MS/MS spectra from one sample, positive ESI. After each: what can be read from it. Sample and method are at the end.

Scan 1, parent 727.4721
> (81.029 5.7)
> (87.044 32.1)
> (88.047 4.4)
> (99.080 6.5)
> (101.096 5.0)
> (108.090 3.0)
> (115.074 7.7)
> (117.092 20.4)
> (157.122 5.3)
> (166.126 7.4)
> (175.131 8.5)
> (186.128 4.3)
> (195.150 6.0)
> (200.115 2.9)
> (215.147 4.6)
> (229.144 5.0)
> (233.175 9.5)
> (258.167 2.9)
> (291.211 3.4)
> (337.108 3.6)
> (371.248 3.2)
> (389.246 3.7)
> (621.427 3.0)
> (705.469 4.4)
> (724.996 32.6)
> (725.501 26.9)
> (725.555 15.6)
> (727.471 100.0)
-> By mass alone: 101.096 C6H13O+, 87.044 C4H7O2+. It comes off at 8.6 min.

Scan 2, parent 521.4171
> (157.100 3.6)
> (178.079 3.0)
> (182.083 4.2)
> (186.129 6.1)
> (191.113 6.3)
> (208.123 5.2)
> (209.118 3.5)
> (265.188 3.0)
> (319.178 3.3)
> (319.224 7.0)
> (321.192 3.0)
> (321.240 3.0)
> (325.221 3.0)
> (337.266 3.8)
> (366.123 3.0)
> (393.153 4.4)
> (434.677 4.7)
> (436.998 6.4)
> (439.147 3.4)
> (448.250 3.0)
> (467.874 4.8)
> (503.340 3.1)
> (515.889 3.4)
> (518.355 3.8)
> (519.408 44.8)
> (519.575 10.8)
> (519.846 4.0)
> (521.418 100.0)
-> Tentative composition C30H58NaO5+. This ion alone may not settle the call. It comes off at 8.6 min.

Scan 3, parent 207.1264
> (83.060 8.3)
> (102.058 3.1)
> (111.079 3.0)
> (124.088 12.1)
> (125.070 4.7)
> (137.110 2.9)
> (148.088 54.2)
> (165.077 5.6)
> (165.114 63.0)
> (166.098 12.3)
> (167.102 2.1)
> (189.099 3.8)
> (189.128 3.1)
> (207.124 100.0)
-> Not annotated. It comes off at 8.6 min.

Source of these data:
Species: Homo sapiens
Acquired on: maXis
Study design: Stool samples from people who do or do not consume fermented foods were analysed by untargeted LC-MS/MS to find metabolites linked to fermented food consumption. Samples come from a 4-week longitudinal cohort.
Material: feces
Title: Danone fermentation study
MassIVE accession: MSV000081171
